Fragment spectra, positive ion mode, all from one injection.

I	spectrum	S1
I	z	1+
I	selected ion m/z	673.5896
97.1009|3 (C7H13+)
147.1157|4 (C11H15+)
155.0878|3
305.2448|17 (C18H34NaO2+)
306.2437|2
324.1680|1
401.2010|1
415.8713|2
454.9776|1
672.0513|1
673.5885|100 (C45H78NaO2+ (precursor))
-> A weak lead: CE 18:1, C45H78O2, [M+Na]+. Confidence 0.69.

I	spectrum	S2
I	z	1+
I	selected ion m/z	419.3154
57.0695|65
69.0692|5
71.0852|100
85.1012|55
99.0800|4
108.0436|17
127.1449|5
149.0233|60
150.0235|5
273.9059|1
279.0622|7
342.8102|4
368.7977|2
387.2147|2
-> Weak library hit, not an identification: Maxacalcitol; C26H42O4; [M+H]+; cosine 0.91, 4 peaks. Candidate ion formulas, none certain: C26H43O4+ (67% of fragment height). The first would be C26H42O4 as [M+H]+. If C26H43O4+: peaks explained: 149.0233 C8H5O3+, 85.1012 C6H13+, 71.0852 C5H11+, 69.0692 C5H9+, 57.0695 C4H9+.

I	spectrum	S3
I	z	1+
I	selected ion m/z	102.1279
41.0389|8 (C3H5+ (loss of C3H11N))
43.0539|1
44.0499|11 (C2H6N+ (loss of C4H10))
46.0291|2
46.0658|33 (C2H8N+ (loss of C4H8))
51.9393|2
57.0698|3
58.0655|100 (C3H8N+ (loss of C3H8))
60.0792|1
72.0816|19 (C4H10N+ (loss of C2H6))
74.0966|37 (C4H12N+ (loss of C2H4))
84.9373|1
102.1276|43 (C6H16N+ (precursor))
-> Likely Triethylamine, CCN(CC)CC (C6H15N, [M+H]+). Confidence 0.80.
Chance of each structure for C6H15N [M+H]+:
Triethylamine, CCN(CC)CC (0.80)
none of these (0.20)

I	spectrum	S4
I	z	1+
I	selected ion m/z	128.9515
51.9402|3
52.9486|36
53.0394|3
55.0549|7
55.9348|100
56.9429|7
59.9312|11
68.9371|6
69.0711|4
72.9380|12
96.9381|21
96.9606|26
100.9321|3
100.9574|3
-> Likely inorganic or metal-containing ion. Confidence 0.80.

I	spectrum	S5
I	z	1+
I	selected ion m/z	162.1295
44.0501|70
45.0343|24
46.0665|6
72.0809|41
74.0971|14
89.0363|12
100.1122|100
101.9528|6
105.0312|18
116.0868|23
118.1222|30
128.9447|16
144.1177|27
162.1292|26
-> Mass differences fit H2O to 144.1177, C2H6O to 116.0868. Fragments with one fitting formula: 100.1122 C6H14N+, 72.0809 C4H10N+, 44.0501 C2H6N+.

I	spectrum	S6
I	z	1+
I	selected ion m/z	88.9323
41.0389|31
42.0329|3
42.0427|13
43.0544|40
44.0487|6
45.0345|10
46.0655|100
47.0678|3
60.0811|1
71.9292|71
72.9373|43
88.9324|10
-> Likely iron adduct ion: FeHO2+. Confidence 0.97.

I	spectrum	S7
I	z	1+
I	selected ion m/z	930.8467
46.0651|100
226.9507|3
280.2328|1
537.4215|2
633.5884|1
674.5373|2
726.7313|4 (C46H96NO4+)
727.1555|2
727.9402|2
826.9498|1
848.6816|2
887.0665|1
898.5903|2
930.8408|10 (C59H112NO6+ (precursor))
-> Best ion formula, uncertain: C59H112NO6+. Confidence 0.78.

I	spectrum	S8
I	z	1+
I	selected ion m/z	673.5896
107.0836|2
135.1211|2
149.1302|2
184.0658|1
233.2260|1 (C17H29+)
243.2099|2 (C18H27+)
284.0655|1
305.2433|12 (C18H34NaO2+)
306.2474|2
369.3502|2
539.0275|1
589.8896|1
669.1573|1
673.5876|100 (C45H78NaO2+ (precursor))
-> C45H78NaO2+; most likely C45H78O2 as [M+Na]+. No structure assigned. Confidence 0.82.

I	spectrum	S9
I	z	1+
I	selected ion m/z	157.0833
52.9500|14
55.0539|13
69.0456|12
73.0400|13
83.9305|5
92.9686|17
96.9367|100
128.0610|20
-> Likely inorganic or metal-containing ion. Confidence 0.80.

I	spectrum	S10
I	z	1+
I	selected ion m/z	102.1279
41.0392|5 (C3H5+ (loss of C3H11N))
43.0537|2
44.0496|9 (C2H6N+ (loss of C4H10))
46.0283|2
46.0656|63 (C2H8N+ (loss of C4H8))
57.0706|14 (C4H9+ (loss of C2H7N))
58.0654|100 (C3H8N+ (loss of C3H8))
59.0301|2
67.9342|2
72.0806|14 (C4H10N+ (loss of C2H6))
73.0884|3
73.9383|6
74.0967|61 (C4H12N+ (loss of C2H4))
102.1278|53 (C6H16N+ (precursor))
-> Likely Triethylamine, CCN(CC)CC (C6H15N, [M+H]+). Confidence 0.80.
Chance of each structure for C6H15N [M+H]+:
Triethylamine, CCN(CC)CC (0.80)
none of these (0.20)

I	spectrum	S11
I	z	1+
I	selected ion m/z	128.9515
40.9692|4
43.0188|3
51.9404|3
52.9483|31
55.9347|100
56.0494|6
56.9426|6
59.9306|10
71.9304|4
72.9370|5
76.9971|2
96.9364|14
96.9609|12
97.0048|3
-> Likely inorganic or metal-containing ion. Confidence 0.80.

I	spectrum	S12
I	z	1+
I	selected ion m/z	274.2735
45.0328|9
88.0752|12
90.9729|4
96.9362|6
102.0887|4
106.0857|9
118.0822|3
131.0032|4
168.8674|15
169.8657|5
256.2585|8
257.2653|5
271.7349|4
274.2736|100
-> C16H36NO2+; most likely C16H35NO2 as [M+H]+. No structure assigned.

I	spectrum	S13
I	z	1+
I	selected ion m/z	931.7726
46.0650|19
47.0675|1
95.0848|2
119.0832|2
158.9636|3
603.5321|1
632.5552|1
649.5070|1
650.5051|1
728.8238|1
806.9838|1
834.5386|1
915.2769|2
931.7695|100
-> Fragments with one fitting formula: 95.0848 C7H11+, 46.0650 C2H8N+.

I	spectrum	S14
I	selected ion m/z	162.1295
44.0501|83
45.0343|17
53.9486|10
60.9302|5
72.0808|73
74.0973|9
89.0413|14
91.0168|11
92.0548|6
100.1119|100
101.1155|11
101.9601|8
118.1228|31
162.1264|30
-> Fragments with one fitting formula: 100.1119 C6H14N+, 72.0808 C4H10N+, 44.0501 C2H6N+.

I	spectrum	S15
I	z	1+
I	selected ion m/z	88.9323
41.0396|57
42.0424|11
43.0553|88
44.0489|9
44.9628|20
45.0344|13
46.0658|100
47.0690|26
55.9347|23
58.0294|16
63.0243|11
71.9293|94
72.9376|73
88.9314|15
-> Likely iron adduct ion: FeHO2+. Confidence 0.97.

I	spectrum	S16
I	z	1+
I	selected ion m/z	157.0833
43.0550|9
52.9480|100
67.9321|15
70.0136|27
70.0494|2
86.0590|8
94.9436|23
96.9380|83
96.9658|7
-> Likely inorganic or metal-containing ion. Confidence 0.80.

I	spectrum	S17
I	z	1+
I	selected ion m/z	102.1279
41.0394|11 (C3H5+ (loss of C3H11N))
44.0507|9
46.0287|4
46.0656|49 (C2H8N+ (loss of C4H8))
57.0695|7 (C4H9+ (loss of C2H7N))
58.0654|100 (C3H8N+ (loss of C3H8))
69.9425|3
72.0802|17 (C4H10N+ (loss of C2H6))
73.0885|1
74.0968|60 (C4H12N+ (loss of C2H4))
87.0673|2
102.1271|61 (C6H16N+ (precursor))
-> Likely Triethylamine, CCN(CC)CC (C6H15N, [M+H]+). Likely class: Organonitrogen compounds. Confidence 0.80.
Chance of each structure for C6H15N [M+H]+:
Triethylamine, CCN(CC)CC (0.80)
none of these (0.20)

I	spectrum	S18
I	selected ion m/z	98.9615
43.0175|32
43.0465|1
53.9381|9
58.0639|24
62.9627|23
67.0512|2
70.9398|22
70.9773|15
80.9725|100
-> Likely inorganic or metal-containing ion. Confidence 0.80.

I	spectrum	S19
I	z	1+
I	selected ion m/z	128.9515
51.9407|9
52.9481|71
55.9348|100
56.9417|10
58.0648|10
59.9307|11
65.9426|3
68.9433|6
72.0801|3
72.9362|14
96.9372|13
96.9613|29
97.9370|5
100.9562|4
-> Likely inorganic or metal-containing ion. Confidence 0.80.

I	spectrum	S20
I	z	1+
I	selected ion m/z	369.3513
57.0704|22 (C4H9+)
67.0556|20
83.0861|18 (C6H11+)
95.0857|58 (C7H11+)
109.1001|25 (C8H13+)
135.1175|56 (C10H15+)
147.1159|32 (C11H15+)
149.1322|18 (C11H17+)
161.1318|63 (C12H17+)
175.1472|24 (C13H19+)
189.1637|17 (C14H21+)
243.2116|24
259.2389|16
369.3510|100 (C27H45+ (precursor))
-> Tentatively 5-beta-cholestan-3-beta,6-beta-diol, CC(C)CCCC(C)C1CCC2C3CC(O)C4CC(O)CCC4(C)C3CCC12C or a related isomer (C27H48O2, [M+H-2H2O]+). Confidence 0.65.

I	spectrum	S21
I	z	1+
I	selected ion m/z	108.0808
41.0390|6 (C3H5+ (loss of C4H5N))
42.0350|2
65.0395|13
66.0478|3
67.0549|15 (C5H7+ (loss of C2H3N))
68.9768|1
77.0381|3 (C6H5+ (loss of CH5N))
80.0478|4
81.0562|3
92.0497|15 (C6H6N+ (loss of CH4))
93.0572|24 (C6H7N+•)
93.0994|1
106.0660|2
108.0811|100 (C7H10N+ (precursor))
-> Best ion formula, uncertain: C7H10N+. The call may need more than this one scan. Confidence 0.84.

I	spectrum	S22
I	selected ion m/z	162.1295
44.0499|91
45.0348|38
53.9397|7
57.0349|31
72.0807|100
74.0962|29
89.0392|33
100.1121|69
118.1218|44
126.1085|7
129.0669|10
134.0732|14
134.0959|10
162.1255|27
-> Fragments with one fitting formula: 100.1121 C6H14N+, 74.0962 C4H12N+, 72.0807 C4H10N+, 44.0499 C2H6N+.

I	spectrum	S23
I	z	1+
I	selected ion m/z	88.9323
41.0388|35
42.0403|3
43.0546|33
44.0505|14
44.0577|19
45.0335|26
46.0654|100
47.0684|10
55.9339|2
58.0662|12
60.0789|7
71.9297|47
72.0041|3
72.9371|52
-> Likely iron adduct ion: FeHO2+. Confidence 0.97.

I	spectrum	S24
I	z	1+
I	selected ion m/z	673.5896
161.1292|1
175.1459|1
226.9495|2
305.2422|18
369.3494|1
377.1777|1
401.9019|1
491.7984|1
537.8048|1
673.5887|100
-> Candidate ion formulas, none certain: C42H77N2O4+ (43% of fragment height).

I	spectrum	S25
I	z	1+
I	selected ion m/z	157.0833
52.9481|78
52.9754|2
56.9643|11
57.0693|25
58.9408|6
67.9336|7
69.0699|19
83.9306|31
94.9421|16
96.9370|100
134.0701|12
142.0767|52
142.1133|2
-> Likely inorganic or metal-containing ion. Confidence 0.80.

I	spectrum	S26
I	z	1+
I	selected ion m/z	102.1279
41.0390|4
42.0428|2
44.0491|7 (C2H6N+ (loss of C4H10))
46.0293|3
46.0658|36 (C2H8N+ (loss of C4H8))
57.0699|8 (C4H9+ (loss of C2H7N))
58.0654|100 (C3H8N+ (loss of C3H8))
72.0812|21 (C4H10N+ (loss of C2H6))
72.9370|3
74.0611|2
74.0966|36 (C4H12N+ (loss of C2H4))
74.9309|2
85.0917|1
102.1274|54 (C6H16N+ (precursor))
-> Likely Triethylamine, CCN(CC)CC (C6H15N, [M+H]+). Likely class: Organonitrogen compounds. Confidence 0.80.
Chance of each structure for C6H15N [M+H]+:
Triethylamine, CCN(CC)CC (0.80)
none of these (0.20)

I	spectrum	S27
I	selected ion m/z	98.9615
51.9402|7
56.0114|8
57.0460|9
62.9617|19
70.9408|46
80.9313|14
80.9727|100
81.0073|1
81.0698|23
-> Likely inorganic or metal-containing ion. Confidence 0.80.

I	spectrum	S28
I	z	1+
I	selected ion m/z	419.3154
43.0519|4
57.0706|62 (C4H9+)
71.0860|100 (C5H11+)
85.1017|49 (C6H13+)
86.0948|2
149.0244|67
209.1148|3
237.0795|2
281.0169|7
282.8018|7
284.8102|3
345.2807|4
355.0625|3
378.0836|2
-> Best ion formula, uncertain: C26H43O4+. The call may need more than this one scan. Confidence 0.73.

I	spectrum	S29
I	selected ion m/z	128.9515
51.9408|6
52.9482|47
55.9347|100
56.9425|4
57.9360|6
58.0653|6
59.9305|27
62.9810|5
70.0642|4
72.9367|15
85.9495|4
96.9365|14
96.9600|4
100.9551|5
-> Likely inorganic or metal-containing ion. Confidence 0.80.

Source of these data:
Organism: Homo sapiens
Acquired on: 6545 Q-TOF LC/MS
Project: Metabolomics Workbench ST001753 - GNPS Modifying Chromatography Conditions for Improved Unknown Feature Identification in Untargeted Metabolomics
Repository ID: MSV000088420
